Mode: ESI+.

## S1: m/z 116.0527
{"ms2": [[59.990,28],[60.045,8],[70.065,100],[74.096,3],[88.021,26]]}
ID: C5H10NS+; most likely C5H9NS as [M+H]+. No structure assigned. (p = 0.86). It comes off at 642 s.
Candidates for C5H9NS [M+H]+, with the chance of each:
- 20% Butyl isothiocyanate, CCCCN=C=S
- 3% butyl thiocyanate, CCCCSC#N
- 77% other
Fragment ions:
- 59.990: CH2NS+ (loss of C4H8)
- 70.065: C4H8N+ (loss of CH2S)
- 88.021: C3H6NS+ (loss of C2H4)

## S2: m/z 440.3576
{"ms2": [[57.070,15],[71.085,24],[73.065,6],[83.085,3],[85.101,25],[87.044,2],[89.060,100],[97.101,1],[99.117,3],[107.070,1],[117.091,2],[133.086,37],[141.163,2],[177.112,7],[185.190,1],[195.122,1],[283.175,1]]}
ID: Tentatively CCCCCCCCCCOCCOCCOCCOCCOCCOCCO or a related isomer (C22H46O7, [M+NH4]+). Class: Organooxygen compounds. (p = 0.64). It comes off at 647 s.
Candidates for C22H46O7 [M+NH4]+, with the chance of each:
- 64% CCCCCCCCCCOCCOCCOCCOCCOCCOCCO
- 6% CC(C)CCCCCCCOCCOCCOCCOCCOCCOCCO
- 30% other
Fragment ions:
- 57.070: C4H9+
- 71.085: C5H11+
- 73.065: C4H9O+
- 85.101: C6H13+
- 89.060: C4H9O2+
- 133.086: C6H13O3+
- 177.112: C8H17O4+

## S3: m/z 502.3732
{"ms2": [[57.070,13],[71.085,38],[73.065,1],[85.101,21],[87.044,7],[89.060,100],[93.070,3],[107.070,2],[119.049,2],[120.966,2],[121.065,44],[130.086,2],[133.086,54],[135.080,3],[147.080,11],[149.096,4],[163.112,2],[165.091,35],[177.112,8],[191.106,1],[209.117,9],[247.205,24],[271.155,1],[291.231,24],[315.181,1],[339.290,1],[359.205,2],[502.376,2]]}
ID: Tentatively CCCCCCCCCc1ccc(OCCOCCOCCOCCOCCOCCO)cc1 or a related isomer (C27H48O7, [M+NH4]+). Class: Benzene and substituted derivatives. (p = 0.51). It comes off at 641 s.
Candidates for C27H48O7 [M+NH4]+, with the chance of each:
- 21% CCCCCCC(C)(C)c1ccc(OCCOCCOCCOCCOCCOCCO)cc1
- 14% CCCCCCCCCc1ccc(OCCOCCOCCOCCOCCOCCO)cc1
- 65% other
Fragment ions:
- 57.070: C4H9+
- 71.085: C5H11+
- 85.101: C6H13+
- 87.044: C4H7O2+
- 121.065: C8H9O+
- 147.080: C10H11O+
- 149.096: C10H13O+
- 165.091: C10H13O2+
- 209.117: C12H17O3+
- 247.205: C17H27O+
- 502.376: C27H52NO7+ (precursor)

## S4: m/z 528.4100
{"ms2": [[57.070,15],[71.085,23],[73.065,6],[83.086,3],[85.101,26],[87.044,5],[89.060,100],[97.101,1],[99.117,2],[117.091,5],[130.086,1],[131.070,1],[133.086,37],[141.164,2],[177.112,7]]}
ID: Likely CCCCCCCCCCOCCOCCOCCOCCOCCOCCOCCOCCO or a close isomer (C26H54O9, [M+NH4]+). Class: Organooxygen compounds. (p = 0.71). It comes off at 646 s.
Candidates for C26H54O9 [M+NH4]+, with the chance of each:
- 71% CCCCCCCCCCOCCOCCOCCOCCOCCOCCOCCOCCO
- 29% other
Fragment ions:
- 57.070: C4H9+
- 71.085: C5H11+
- 73.065: C4H9O+
- 85.101: C6H13+
- 87.044: C4H7O2+
- 89.060: C4H9O2+
- 117.091: C6H13O2+
- 133.086: C6H13O3+
- 177.112: C8H17O4+

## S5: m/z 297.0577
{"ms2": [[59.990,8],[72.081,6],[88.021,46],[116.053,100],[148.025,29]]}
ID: Best ion formula, uncertain: C9H17N2O5S2+. Class: Organonitrogen compounds. (p = 0.87). It comes off at 642 s.
Fragment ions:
- 59.990: CH2NS+
- 72.081: C4H10N+
- 88.021: C3H6NS+
- 116.053: C5H10NS+

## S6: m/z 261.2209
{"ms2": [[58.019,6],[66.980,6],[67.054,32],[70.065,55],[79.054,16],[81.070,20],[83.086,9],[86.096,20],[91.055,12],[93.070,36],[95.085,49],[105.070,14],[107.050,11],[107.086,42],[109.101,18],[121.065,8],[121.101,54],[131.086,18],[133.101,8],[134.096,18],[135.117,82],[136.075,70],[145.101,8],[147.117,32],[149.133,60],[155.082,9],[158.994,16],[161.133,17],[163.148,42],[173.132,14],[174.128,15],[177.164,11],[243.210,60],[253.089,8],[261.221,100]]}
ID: Mass differences fit H2O to 243.210. Low-mass fragments fit 173.132 C13H17+, 163.148 C12H19+, 161.133 C12H17+, 147.117 C11H15+, 145.101 C11H13+, 135.117 C10H15+, 133.101 C10H13+, 131.086 C10H11+, 121.101 C9H13+, 121.065 C8H9O+, 109.101 C8H13+, 107.086 C8H11+, 105.070 C8H9+, 95.085 C7H11+, 93.070 C7H9+, 83.086 C6H11+, 81.070 C6H9+, 79.054 C6H7+, 67.054 C5H7+. It comes off at 630 s.

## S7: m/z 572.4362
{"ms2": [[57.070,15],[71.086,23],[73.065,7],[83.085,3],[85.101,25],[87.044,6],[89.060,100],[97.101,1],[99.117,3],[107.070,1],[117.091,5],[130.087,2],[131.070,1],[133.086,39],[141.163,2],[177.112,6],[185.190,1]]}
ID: Tentatively CCCCCCCCCCOCCOCCOCCOCCOCCOCCOCCOCCOCCO or a related isomer (C28H58O10, [M+NH4]+). Class: Organooxygen compounds. (p = 0.54). It comes off at 645 s.
Candidates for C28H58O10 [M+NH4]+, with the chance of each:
- 54% CCCCCCCCCCOCCOCCOCCOCCOCCOCCOCCOCCOCCO
- 4% CC(C)CCCCCCCOCCOCCOCCOCCOCCOCCOCCOCCOCCO
- 42% other
Fragment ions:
- 57.070: C4H9+
- 71.086: C5H11+
- 73.065: C4H9O+
- 85.101: C6H13+
- 87.044: C4H7O2+
- 89.060: C4H9O2+
- 117.091: C6H13O2+
- 133.086: C6H13O3+
- 177.112: C8H17O4+

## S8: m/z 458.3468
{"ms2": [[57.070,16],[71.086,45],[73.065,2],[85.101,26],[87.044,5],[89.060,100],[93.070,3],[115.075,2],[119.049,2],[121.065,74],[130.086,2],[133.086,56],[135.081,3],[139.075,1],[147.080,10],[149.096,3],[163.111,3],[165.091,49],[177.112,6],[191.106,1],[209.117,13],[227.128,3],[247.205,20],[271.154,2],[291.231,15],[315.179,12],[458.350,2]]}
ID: Tentatively CCCCCCCCCc1ccc(OCCOCCOCCOCCOCCO)cc1 or a related isomer (C25H44O6, [M+NH4]+). Class: Benzene and substituted derivatives. (p = 0.51). It comes off at 642 s.
Candidates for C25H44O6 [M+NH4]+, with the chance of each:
- 17% CCCCCCCCCc1ccc(OCCOCCOCCOCCOCCO)cc1
- 13% CCCCCCC(C)(C)c1ccc(OCCOCCOCCOCCOCCO)cc1
- 70% other
Fragment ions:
- 57.070: C4H9+
- 71.086: C5H11+
- 85.101: C6H13+
- 87.044: C4H7O2+
- 121.065: C8H9O+
- 147.080: C10H11O+
- 165.091: C10H13O2+
- 209.117: C12H17O3+
- 247.205: C17H27O+
- 315.179: C16H27O6+
- 458.350: C25H48NO6+ (precursor)

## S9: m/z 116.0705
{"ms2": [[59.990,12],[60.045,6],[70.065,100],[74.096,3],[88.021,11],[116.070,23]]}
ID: [M+H]+ of C5H9NO2; best candidate, uncertain: Proline, O=C(O)C1CCCN1. Class: Carboxylic acids and derivatives. (p = 0.60). It comes off at 626 s.
Candidates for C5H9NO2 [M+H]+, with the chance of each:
- 60% Proline, O=C(O)C1CCCN1
- 4% 2-(prop-1-enylamino)acetic acid, CC=CNCC(=O)O
- 36% other
Fragment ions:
- 60.045: C2H6NO+ (loss of C3H4O)
- 70.065: C4H8N+ (loss of CH2O2)
- 116.070: C5H10NO2+ (precursor)

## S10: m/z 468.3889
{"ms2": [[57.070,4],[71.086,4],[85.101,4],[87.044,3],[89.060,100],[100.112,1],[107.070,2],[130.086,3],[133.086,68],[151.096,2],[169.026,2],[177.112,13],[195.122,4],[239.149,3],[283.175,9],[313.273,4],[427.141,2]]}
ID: C24H54NO7+; most likely C24H50O7 as [M+NH4]+. No structure assigned. Class: Organooxygen compounds. (p = 0.83). It comes off at 638 s.
Candidates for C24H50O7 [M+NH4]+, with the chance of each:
- 38% Hexaethylene glycol monododecyl ether, CCCCCCCCCCCCOCCOCCOCCOCCOCCOCCO
- 5% CCCCCCCCCCC(C)OCCOCCOCCOCCOCCOCCO (in silico)
- 57% other
Fragment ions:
- 57.070: C4H9+
- 71.086: C5H11+
- 283.175: C12H27O7+

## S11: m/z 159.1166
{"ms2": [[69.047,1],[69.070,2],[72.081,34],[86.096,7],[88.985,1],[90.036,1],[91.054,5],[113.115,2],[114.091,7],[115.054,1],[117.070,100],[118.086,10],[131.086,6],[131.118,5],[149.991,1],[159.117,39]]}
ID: Composition C12H15+; not identified further. This scan alone may not settle the call. (p = 0.97). It comes off at 637 s.
Candidates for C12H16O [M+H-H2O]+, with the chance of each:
- 5% 2,2,3-trimethyl-1,3-dihydroinden-1-ol, CC1c2ccccc2C(O)C1(C)C
- 4% 4,4-dimethyl-2,3-dihydro-1H-naphthalen-1-ol, CC1(C)CCC(O)c2ccccc21
- 4% 7-methyl-6,7,8,9-tetrahydro-5H-benzo[7]annulen-5-ol, CC1CCc2ccccc2C(O)C1
- 3% 1,2-dimethyl-3,4-dihydro-2H-naphthalen-1-ol, CC1CCc2ccccc2C1(C)O
- 84% other
Fragment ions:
- 91.054: C7H7+ (loss of C5H8)
- 117.070: C9H9+ (loss of C3H6)
- 131.086: C10H11+ (loss of C2H4)
- 159.117: C12H15+ (precursor)

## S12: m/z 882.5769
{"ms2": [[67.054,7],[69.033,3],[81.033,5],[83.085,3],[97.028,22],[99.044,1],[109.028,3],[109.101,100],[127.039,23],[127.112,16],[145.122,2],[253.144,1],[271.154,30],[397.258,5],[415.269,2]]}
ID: C44H84NO16+; most likely C44H80O16 as [M+NH4]+. No structure assigned. Class: Saccharolipids. (p = 0.87). It comes off at 642 s.
Fragment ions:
- 67.054: C5H7+
- 81.033: C5H5O+
- 97.028: C5H5O2+
- 109.101: C8H13+
- 127.039: C6H7O3+
- 127.112: C8H15O+
- 271.154: C14H23O5+
- 397.258: C22H37O6+

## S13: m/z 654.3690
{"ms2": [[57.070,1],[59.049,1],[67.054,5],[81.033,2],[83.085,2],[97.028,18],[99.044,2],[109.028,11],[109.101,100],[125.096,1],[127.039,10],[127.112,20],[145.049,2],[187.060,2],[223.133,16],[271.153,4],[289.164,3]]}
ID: Tentatively CCC(C)CCCC(=O)OC1C(OC2(CO)OC(COC(C)=O)C(O)C2O)OC(CO)C(O)C1OC(=O)CCCC(C)CC or a related isomer (C30H52O14, [M+NH4]+). Class: Saccharolipids. (p = 0.52). It comes off at 625 s.
Candidates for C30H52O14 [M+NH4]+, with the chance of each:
- 13% CCC(C)CCCC(=O)OC1C(OC2(CO)OC(COC(C)=O)C(O)C2O)OC(CO)C(O)C1OC(=O)CCCC(C)CC
- 87% other
Fragment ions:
- 67.054: C5H7+
- 97.028: C5H5O2+
- 109.028: C6H5O2+
- 109.101: C8H13+
- 127.039: C6H7O3+
- 127.112: C8H15O+
- 223.133: C13H19O3+

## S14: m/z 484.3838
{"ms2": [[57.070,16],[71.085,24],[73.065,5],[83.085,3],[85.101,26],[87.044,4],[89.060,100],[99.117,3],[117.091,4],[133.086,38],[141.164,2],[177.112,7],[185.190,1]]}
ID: Tentatively CCCCCCCCCCOCCOCCOCCOCCOCCOCCOCCO or a related isomer (C24H50O8, [M+NH4]+). Class: Organooxygen compounds. (p = 0.67). It comes off at 646 s.
Candidates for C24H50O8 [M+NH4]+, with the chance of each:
- 67% CCCCCCCCCCOCCOCCOCCOCCOCCOCCOCCO
- 33% other
Fragment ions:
- 57.070: C4H9+
- 71.085: C5H11+
- 73.065: C4H9O+
- 85.101: C6H13+
- 89.060: C4H9O2+
- 133.086: C6H13O3+
- 177.112: C8H17O4+

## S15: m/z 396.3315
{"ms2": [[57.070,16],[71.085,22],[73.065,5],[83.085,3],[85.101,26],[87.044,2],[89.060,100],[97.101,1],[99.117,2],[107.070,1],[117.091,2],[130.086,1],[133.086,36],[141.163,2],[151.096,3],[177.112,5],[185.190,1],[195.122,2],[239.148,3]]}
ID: Tentatively 2-[2-[2-[2-(2-decoxyethoxy)ethoxy]ethoxy]ethoxy]ethanol, CCCCCCCCCCOCCOCCOCCOCCOCCO or a related isomer (C20H42O6, [M+NH4]+). Class: Organooxygen compounds. (p = 0.52). It comes off at 648 s.
Candidates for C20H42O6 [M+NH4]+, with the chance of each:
- 52% 2-[2-[2-[2-(2-decoxyethoxy)ethoxy]ethoxy]ethoxy]ethanol, CCCCCCCCCCOCCOCCOCCOCCOCCO
- 6% CCCCC(C)CCCCOCCOCCOCCOCCOCCO
- 5% CCCCCCC(C)CCOCCOCCOCCOCCOCCO
- 4% CC(C)CCCCCCCOCCOCCOCCOCCOCCO
- 4% CCCCCC(C)CCCOCCOCCOCCOCCOCCO
- 29% other
Fragment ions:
- 57.070: C4H9+
- 71.085: C5H11+
- 73.065: C4H9O+
- 85.101: C6H13+
- 89.060: C4H9O2+
- 133.086: C6H13O3+
- 177.112: C8H17O4+

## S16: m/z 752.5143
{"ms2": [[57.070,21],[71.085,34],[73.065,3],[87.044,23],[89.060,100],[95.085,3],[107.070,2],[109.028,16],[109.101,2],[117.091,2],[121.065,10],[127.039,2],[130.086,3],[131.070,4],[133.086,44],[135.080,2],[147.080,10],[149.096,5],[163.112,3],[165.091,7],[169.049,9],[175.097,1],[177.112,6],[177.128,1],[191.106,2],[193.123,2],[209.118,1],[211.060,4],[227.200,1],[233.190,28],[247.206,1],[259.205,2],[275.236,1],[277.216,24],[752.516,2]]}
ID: C38H74NO13+; most likely C38H70O13 as [M+NH4]+. No structure assigned. (p = 0.85). It comes off at 648 s.
Candidates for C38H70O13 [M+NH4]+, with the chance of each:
- 47% CC(C)(C)CC(C)(C)c1ccc(OCCOCCOCCOCCOCCOCCOCCOCCOCCOCCOCCOCCO)cc1
- 8% CCCCCCCCc1ccc(OCCOCCOCCOCCOCCOCCOCCOCCOCCOCCOCCOCCO)cc1
- 45% other
Fragment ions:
- 57.070: C4H9+
- 71.085: C5H11+
- 87.044: C4H7O2+
- 89.060: C4H9O2+
- 109.028: C6H5O2+
- 121.065: C8H9O+
- 131.070: C6H11O3+
- 133.086: C6H13O3+
- 147.080: C10H11O+
- 149.096: C10H13O+
- 165.091: C10H13O2+
- 169.049: C8H9O4+
- 177.112: C8H17O4+
- 233.190: C16H25O+
- 277.216: C18H29O2+
- 752.516: C38H74NO13+ (precursor)

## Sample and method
Sample origin: Nicotiana benthamiana
Instrument: Q Exactive
Sample: genotype: transient expression of PmSPS1 and CYP719A26
Study: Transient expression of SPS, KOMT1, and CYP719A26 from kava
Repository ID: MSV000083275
